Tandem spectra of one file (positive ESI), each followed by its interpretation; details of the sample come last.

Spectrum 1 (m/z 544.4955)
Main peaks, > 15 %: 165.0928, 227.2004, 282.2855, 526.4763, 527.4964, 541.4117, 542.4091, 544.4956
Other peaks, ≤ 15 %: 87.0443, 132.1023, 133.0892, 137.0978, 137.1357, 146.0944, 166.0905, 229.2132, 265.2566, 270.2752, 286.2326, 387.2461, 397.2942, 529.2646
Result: Low-mass fragments fit 132.1023 C6H14NO2+, 87.0443 C4H7O2+. Eluted at 8.6 min.

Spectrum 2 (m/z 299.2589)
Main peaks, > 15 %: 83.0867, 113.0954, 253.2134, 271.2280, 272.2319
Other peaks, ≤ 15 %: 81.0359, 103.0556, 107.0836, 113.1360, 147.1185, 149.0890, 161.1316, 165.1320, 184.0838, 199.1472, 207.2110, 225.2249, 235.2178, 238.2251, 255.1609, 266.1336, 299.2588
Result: Tentative composition C18H35O3+. Eluted at 7.2 min.
Assigned peaks: 83.0867 = C6H11+; 207.2110 = C15H27+; 271.2280 = C16H31O3+; 299.2588 = C18H35O3+ (precursor)
Chance of each structure for C18H34O3 [M+H]+: 10% FA 18:1+1O, CCCCCCCCC1OC1CCCCCCCC(=O)O; 90% other

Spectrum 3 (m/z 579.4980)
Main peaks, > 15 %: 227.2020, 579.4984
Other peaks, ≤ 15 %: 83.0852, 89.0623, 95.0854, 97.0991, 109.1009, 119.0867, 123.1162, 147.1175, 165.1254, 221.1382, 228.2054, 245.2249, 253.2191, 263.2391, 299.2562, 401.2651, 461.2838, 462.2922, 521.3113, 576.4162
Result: Low-mass fragments fit 147.1175 C11H15+, 109.1009 C8H13+, 95.0854 C7H11+, 83.0852 C6H11+. Eluted at 6.7 min.

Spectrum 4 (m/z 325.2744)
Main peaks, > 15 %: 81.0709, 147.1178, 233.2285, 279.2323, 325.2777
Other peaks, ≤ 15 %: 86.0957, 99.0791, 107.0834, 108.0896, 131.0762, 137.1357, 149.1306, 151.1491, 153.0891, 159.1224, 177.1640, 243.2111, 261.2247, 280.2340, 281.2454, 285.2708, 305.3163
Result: Losses from the precursor: C2H6O to 279.2323. Low-mass fragments fit 151.1491 C11H19+. Eluted at 7.6 min.

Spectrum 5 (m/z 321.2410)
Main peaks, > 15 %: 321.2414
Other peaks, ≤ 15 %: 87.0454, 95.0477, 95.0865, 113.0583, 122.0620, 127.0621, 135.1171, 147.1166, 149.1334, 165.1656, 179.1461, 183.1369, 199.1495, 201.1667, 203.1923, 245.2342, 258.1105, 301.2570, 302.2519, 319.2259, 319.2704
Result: Tentative composition C18H34NaO3+. This ion alone may not settle the call. Eluted at 7.2 min.

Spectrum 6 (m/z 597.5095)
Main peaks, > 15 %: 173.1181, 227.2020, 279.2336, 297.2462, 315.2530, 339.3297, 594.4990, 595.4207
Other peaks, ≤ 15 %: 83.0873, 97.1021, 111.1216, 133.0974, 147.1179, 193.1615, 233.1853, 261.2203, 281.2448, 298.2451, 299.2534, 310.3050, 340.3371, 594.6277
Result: Tentative composition C36H69O6+. Some main peaks are unassigned, so the spectrum may be mixed. Eluted at 8.6 min.

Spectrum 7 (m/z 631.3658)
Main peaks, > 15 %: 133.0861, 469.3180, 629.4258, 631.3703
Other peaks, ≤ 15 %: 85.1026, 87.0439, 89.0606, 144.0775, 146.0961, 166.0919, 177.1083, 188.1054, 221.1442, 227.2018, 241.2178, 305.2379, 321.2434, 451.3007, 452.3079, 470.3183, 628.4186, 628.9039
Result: Tentative composition C30H56NaO12+. A better scan would help confirm this. Eluted at 6.6 min.

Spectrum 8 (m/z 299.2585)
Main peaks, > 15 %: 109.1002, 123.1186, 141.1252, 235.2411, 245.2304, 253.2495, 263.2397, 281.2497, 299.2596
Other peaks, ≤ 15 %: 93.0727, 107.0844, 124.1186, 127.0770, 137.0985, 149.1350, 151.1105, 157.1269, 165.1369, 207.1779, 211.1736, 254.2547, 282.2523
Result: Ion formula C18H35O3+; adduct and structure open. Eluted at 7.8 min.

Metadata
Species: Homo sapiens
Acquired on: maXis impact HD
Run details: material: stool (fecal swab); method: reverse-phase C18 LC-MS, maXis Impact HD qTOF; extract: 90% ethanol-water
Study: American Gut Phase 1 - Metabolomics
Tags: human, stool, fecal, metabolome
MassIVE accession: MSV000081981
